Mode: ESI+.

MsmsSpectrum(title="F1", precMz=266.1067, precursorCharge="1+", mz_values=[119.086,134.046,165.023,169.065,182.049,188.106,194.049,202.121,205.054,206.116,220.132,231.069,234.112,248.096,248.128,248.163,249.111,266.107], intensity_values=[1,2,2,2,100,2,2,2,2,2,2,8,2,17,7,2,2,62], label=["","","","","C6H8N5S+ loss of C5H8O","","","","","","","C11H11N4S+ loss of H2O + NH3","","C11H14N5S+ loss of H2O","","","","C11H16N5OS+ (precursor)"])
Likely CSc1nc(NCC=C(C)CO)c2[nH]cnc2n1 (C11H15N5OS, [M+H]+). Eluted at 280 s.
Candidates for C11H15N5OS [M+H]+, with the chance of each: CSc1nc(NCC=C(C)CO)c2[nH]cnc2n1, p=0.79; something else, p=0.21

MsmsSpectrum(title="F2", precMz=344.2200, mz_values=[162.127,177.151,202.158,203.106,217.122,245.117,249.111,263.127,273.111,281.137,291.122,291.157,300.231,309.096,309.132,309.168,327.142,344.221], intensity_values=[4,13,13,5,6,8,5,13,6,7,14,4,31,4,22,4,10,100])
The ion is C21H30NO3+. Eluted at 283 s.

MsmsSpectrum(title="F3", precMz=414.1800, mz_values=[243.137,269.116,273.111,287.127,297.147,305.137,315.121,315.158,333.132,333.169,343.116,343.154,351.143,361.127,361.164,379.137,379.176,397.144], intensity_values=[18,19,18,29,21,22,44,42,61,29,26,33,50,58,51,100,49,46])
Likely metal adduct ion. Eluted at 286 s.

MsmsSpectrum(title="F4", precMz=414.2100, mz_values=[245.116,269.116,287.126,297.147,305.137,315.121,315.158,333.132,333.169,343.116,343.154,351.143,361.127,361.164,379.137,379.176,397.148,414.216], intensity_values=[18,21,33,21,22,46,39,63,36,22,34,45,63,54,100,48,49,21], label=["","C17H17O3+","C17H19O4+","C19H21O3+","C17H21O5+","C18H19O5+ loss of C2H13NO3","C19H23O4+ loss of CH9NO4","C18H21O6+ loss of C2H11NO2","C19H25O5+ loss of CH7NO3","","C20H23O5+ loss of H9NO3","C18H23O7+ loss of C2H9NO","","C20H25O6+ loss of 2 H2O + NH3","","C20H27O7+ loss of H2O + NH3","","C20H32NO8+ (precursor)"])
C20H32NO8+; most likely C20H28O8 as [M+NH4]+. No structure assigned. Eluted at 288 s.

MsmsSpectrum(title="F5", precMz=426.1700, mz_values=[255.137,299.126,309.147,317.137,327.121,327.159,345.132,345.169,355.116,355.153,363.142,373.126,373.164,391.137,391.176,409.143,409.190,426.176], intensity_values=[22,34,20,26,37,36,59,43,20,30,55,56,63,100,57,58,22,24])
Losses from the precursor: NH3 to 409.143. Eluted at 290 s.

MsmsSpectrum(title="F6", precMz=240.1954, precursorCharge="1+", mz_values=[84.081,86.060,87.044,98.060,104.070,116.070,126.127,154.122,170.117,172.133,194.154,205.086,205.122,222.111,222.147,223.097,223.132,240.195], intensity_values=[8,19,20,7,100,11,7,7,8,57,5,3,5,6,6,8,12,80], label=["C5H10N+","C4H8NO+","C4H7O2+","C5H8NO+","C4H10NO2+","C5H10NO2+","C8H16N+","C9H16NO+ loss of C5H10O","C9H16NO2+ loss of C5H10","C9H18NO2+ loss of C5H8","C12H20NO+ loss of C2H6O","","","","","","","C14H26NO2+ (precursor)"])
C14H26NO2+; most likely C14H25NO2 as [M+H]+. No structure assigned. Eluted at 292 s.
Candidates for C14H25NO2 [M+H]+, with the chance of each: CC(C)=CCN(CC=C(C)C)CCCC(=O)O (in silico), p=0.11; something else, p=0.89

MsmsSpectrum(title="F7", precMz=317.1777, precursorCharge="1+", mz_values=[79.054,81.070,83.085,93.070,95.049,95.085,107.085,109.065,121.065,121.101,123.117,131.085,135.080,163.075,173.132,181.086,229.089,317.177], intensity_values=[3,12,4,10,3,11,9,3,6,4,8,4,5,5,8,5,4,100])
Tentative formulas, best first: C16H29O4S+ 0.65. Top candidate: [M+H]+ of C16H28O4S. If C16H29O4S+: assigned ions: 229.089 C11H17O3S+, 181.086 C10H13O3+, 173.132 C13H17+, 163.075 C10H11O2+, 135.080 C9H11O+, 131.085 C10H11+, 123.117 C9H15+, 121.065 C8H9O+, 109.065 C7H9O+, 107.085 C8H11+, 95.085 C7H11+, 95.049 C6H7O+, 93.070 C7H9+, 83.085 C6H11+, 81.070 C6H9+, 79.054 C6H7+. Eluted at 293 s.

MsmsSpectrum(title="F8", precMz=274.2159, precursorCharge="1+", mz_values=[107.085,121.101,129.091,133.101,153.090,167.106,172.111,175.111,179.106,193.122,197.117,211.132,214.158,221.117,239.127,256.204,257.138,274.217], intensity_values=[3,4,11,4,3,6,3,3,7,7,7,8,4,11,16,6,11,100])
Losses from the precursor: H2O to 256.204. Small ions: 172.111 C12H14N+, 107.085 C8H11+. Eluted at 294 s.

MsmsSpectrum(title="F9", precMz=330.2057, precursorCharge="1+", mz_values=[203.106,224.143,231.101,231.137,249.112,249.148,253.106,259.132,267.122,272.164,277.106,277.142,288.159,295.116,295.153,298.179,313.127,330.206], intensity_values=[3,7,3,3,7,3,3,3,7,4,6,7,8,12,7,15,6,100], label=["C13H15O2+","C16H18N+","C14H15O3+ loss of C6H13N","C15H19O2+ loss of C5H9NO","","C15H21O3+ loss of C5H7N","","C16H19O3+ loss of C4H9N","","C17H22NO2+ loss of C3H6O","","","C17H22NO3+ loss of C3H6","","","C19H24NO2+ loss of CH4O","","C20H28NO3+ (precursor)"])
Ion formula probably C20H28NO3+. Eluted at 295 s.

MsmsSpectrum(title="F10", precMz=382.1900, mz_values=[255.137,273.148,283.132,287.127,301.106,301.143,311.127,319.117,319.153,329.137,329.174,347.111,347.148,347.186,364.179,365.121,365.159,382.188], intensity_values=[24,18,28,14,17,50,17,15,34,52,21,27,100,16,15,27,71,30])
Likely metal adduct ion. Eluted at 296 s.

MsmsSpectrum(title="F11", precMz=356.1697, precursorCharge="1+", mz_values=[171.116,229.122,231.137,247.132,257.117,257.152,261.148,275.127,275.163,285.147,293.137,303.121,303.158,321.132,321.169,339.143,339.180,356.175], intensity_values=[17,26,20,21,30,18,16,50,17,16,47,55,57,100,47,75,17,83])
Losses from the precursor: NH3 to 339.143, H2O + NH3 to 321.132. Eluted at 297 s.

MsmsSpectrum(title="F12", precMz=342.2060, precursorCharge="1+", mz_values=[84.081,182.153,233.117,243.137,256.205,261.111,261.148,279.122,289.106,289.142,296.200,298.215,307.116,307.153,324.252,325.127,325.164,342.206], intensity_values=[13,8,5,4,65,8,6,8,7,9,11,22,15,14,4,12,8,100], label=["C5H10N+","C11H20NO+","C14H17O3+","C16H19O2+ loss of C5H9NO","C18H26N+ loss of C3H2O3","","C16H21O3+ loss of C5H7N","","","","C20H26NO+ loss of CH2O2","C20H28NO+ loss of CO2","","","","","","C21H28NO3+ (precursor)"])
Ion formula probably C21H28NO3+. Eluted at 298 s.

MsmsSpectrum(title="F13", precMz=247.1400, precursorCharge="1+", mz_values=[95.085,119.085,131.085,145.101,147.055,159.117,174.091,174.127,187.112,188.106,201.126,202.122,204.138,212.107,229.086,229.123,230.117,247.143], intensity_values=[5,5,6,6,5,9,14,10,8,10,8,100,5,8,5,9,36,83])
Small ions: 174.127 C12H16N+. Eluted at 299 s.

MsmsSpectrum(title="F14", precMz=416.1909, precursorCharge="1+", mz_values=[229.122,271.131,275.127,289.142,299.126,307.152,317.137,317.173,321.132,335.148,339.143,345.132,345.170,353.158,363.142,363.180,381.153,399.165], intensity_values=[20,27,27,36,28,20,59,23,24,73,20,48,26,43,93,30,100,26], label=["","C17H19O3+","C16H19O4+","C17H21O4+","C18H19O4+","","C18H21O5+ loss of CH9NO4","","C17H21O6+ loss of C2H9NO3","C18H23O6+ loss of CH7NO3","C17H23O7+ loss of C2H7NO2","C19H21O6+ loss of H9NO3","","C18H25O7+ loss of CH5NO2","C19H23O7+ loss of 2 H2O + NH3","","C19H25O8+ loss of H2O + NH3","C19H27O9+ loss of NH3"])
C19H30NO9+; most likely C19H26O9 as [M+NH4]+. No structure assigned. Eluted at 300 s.

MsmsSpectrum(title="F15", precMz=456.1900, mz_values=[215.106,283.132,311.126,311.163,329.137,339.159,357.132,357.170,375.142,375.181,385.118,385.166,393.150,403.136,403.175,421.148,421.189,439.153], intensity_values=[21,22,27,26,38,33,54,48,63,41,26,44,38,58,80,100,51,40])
Unassigned. Eluted at 300 s.

MsmsSpectrum(title="F16", precMz=351.1400, mz_values=[159.117,161.096,171.116,199.111,213.127,241.121,245.116,259.132,269.117,269.153,287.127,287.163,305.138,315.122,315.158,333.132,333.170,351.141], intensity_values=[19,18,20,23,18,22,19,22,24,23,36,24,30,23,36,45,44,100], label=["C12H15+","C11H13O+","C13H15+","C14H15O+","C15H17O+","","C15H17O3+","C16H19O3+ loss of H5NaO4","","","","","","","","","","C16H24NaO7+ (precursor)"])
Ion formula probably C16H24NaO7+. This ion alone may not settle the call. Eluted at 301 s.

MsmsSpectrum(title="F17", precMz=418.2582, precursorCharge="1+", mz_values=[144.080,146.096,186.127,187.135,200.143,212.143,214.159,215.167,270.221,298.215,319.153,337.163,347.148,358.237,365.159,383.174,400.253,418.258], intensity_values=[5,2,1,2,12,6,14,22,3,2,2,1,2,2,2,2,2,100], label=["C10H10N+","C10H12N+","C13H16N+","","C14H18N+","C15H18N+","C15H20N+","C15H21N+•","C19H28N+","C20H28NO+","C18H23O5+ loss of C6H13N","","","C22H32NO3+ loss of C2H4O2","","","","C24H36NO5+ (precursor)"])
C24H36NO5+; most likely C24H35NO5 as [M+H]+. No structure assigned. Eluted at 304 s.

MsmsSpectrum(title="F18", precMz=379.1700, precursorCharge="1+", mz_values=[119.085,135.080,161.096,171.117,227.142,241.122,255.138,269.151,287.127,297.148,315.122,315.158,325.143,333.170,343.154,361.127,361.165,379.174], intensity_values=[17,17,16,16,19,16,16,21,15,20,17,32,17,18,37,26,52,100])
Reads as calcium adduct ion (CaC15H33NO5S+). Eluted at 307 s.

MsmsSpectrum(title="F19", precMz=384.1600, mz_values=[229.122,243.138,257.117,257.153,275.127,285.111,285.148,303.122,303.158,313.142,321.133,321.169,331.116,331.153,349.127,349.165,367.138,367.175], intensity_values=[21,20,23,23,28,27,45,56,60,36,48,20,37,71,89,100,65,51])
Reads as calcium adduct ion (CaC13H32N2O6S+). Eluted at 308 s.

MsmsSpectrum(title="F20", precMz=509.2855, precursorCharge="1+", mz_values=[88.039,93.070,94.065,96.080,105.070,107.085,114.091,119.085,131.085,133.101,145.101,161.096,178.122,196.133,429.274,447.285,465.295,509.291], intensity_values=[6,5,8,5,6,6,9,6,4,9,4,4,9,5,4,21,100,26], label=["C3H6NO2+","C7H9+","C6H8N+","C6H10N+","C8H9+","C8H11+","C6H12NO+","C9H11+","C10H11+","","","","C11H16NO+","C11H18NO2+","","C25H39N2O5+ loss of CH2O3","C25H41N2O6+ loss of CO2",""])
Ion formula probably C26H41N2O8+. Eluted at 309 s.

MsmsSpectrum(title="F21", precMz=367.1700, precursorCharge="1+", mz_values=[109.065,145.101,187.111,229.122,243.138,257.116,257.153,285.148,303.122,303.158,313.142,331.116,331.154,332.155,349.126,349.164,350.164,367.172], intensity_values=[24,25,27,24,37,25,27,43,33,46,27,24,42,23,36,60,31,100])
Reads as calcium adduct ion (CaC14H33NO5S+). Eluted at 310 s.

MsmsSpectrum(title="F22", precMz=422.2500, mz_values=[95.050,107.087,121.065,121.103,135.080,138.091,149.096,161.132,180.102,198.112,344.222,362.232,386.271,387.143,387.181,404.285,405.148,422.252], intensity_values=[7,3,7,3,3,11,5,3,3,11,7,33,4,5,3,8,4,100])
Small ions: 161.132 C12H17+, 149.096 C10H13O+, 138.091 C8H12NO+, 135.080 C9H11O+, 121.065 C8H9O+. Eluted at 311 s.

MsmsSpectrum(title="F23", precMz=380.2400, precursorCharge="1+", mz_values=[91.054,100.075,101.059,117.070,119.085,180.102,234.148,252.159,299.127,317.138,327.159,345.133,345.170,362.162,362.234,363.143,363.182,380.243], intensity_values=[5,12,5,7,7,5,34,41,6,7,7,15,11,6,7,15,9,100], label=["C7H7+","C5H10NO+","C5H9O2+","C9H9+","C9H11+","C10H14NO2+","C14H20NO2+","C14H22NO3+","","","","","","","C21H32NO4+ loss of H2O","","","C21H34NO5+ (precursor)"])
Ion formula probably C21H34NO5+. Eluted at 313 s.

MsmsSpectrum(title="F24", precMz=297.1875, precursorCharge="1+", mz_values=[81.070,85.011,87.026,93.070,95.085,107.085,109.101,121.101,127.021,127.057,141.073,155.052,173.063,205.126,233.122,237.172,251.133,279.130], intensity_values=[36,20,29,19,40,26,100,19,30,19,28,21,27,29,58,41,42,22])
Small ions: 109.101 C8H13+, 107.085 C8H11+, 95.085 C7H11+, 93.070 C7H9+, 81.070 C6H9+. Eluted at 315 s.

MsmsSpectrum(title="F25", precMz=321.1689, precursorCharge="1+", mz_values=[107.085,109.065,157.101,159.116,168.065,171.117,173.096,229.121,243.138,257.119,257.153,261.148,275.128,275.164,285.148,303.123,303.159,321.169], intensity_values=[22,21,22,24,26,21,25,23,22,22,38,26,21,22,46,39,65,100], label=["C8H11+","C7H9O+","C12H13+","C12H15+","","C13H15+","C12H13O+","C15H17O2+ loss of C3H8O3","C16H19O2+ loss of C2H6O3","","C17H21O2+ loss of CH2O2 + H2O","C16H21O3+ loss of C2H4O2","C16H19O4+ loss of C2H6O","C17H23O3+ loss of CH2O2","C18H21O3+ loss of 2 H2O","","C18H23O4+ loss of H2O","C18H25O5+ (precursor)"])
C18H25O5+; most likely C18H24O5 as [M+H]+. No structure assigned. Eluted at 316 s.
